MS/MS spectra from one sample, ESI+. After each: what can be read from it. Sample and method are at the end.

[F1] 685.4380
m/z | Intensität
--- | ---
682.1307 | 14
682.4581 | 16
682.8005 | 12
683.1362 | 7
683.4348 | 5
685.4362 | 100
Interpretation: Ion formula probably C42H63NaO4P+. Another ion of the same compound would help confirm this. Elutes at 11.5 min.

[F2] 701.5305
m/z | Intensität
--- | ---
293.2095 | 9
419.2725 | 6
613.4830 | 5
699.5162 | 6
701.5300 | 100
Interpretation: Ion formula probably C41H74NaO7+. Elutes at 11.7 min.

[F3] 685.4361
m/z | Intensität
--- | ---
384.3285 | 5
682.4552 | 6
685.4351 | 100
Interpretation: Ion formula probably C42H63NaO4P+. Another ion of the same compound would help confirm this. Elutes at 11.7 min.

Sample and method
Source given for the study: food metagenome
Acquired on: maXis
Study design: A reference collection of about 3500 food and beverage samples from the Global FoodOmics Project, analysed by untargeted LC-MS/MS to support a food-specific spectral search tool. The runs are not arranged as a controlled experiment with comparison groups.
Material: food and beverage
Method: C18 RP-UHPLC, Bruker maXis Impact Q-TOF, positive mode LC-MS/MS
Extract: ethanol
Data set: Global Foodomics dataset 3500
Keywords: food
MassIVE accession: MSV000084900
